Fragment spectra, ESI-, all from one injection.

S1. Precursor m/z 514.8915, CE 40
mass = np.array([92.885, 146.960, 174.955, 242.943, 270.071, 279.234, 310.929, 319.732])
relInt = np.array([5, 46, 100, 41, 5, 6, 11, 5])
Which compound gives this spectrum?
Likely inorganic or metal-containing ion. A better scan would help confirm this. Confidence 0.78. Retention 9.6 min.

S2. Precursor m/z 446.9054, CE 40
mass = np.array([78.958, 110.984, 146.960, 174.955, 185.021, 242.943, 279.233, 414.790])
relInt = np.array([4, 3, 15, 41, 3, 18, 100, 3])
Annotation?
Likely inorganic or metal-containing ion. Confidence 0.80. The spectrum may be mixed. Retention 9.6 min.

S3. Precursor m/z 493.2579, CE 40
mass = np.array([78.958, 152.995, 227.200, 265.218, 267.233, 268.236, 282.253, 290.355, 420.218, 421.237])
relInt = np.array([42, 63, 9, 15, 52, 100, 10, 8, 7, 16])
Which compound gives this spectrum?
Tentative composition C23H42O9P-. Confidence 0.76. The spectrum may be mixed. Retention 9.6 min.
Fragment ions: 421.237 C20H38O7P- (C3H4O2 lost); 267.233 C17H31O2-; 265.218 C17H29O2-; 227.200 C14H27O2-; 152.995 C3H6O5P-; 78.958 O3P-

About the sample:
Sample origin: Edwardsiella tarda
Acquired on: Agilent 6470A
Medium: M9 minimal medium
Material: Bacterial cells
Time: 5 h
Treatment: control (no arginine)
Strain: ATCC 15947
Sample metadata: sample source: Wild-type
Project: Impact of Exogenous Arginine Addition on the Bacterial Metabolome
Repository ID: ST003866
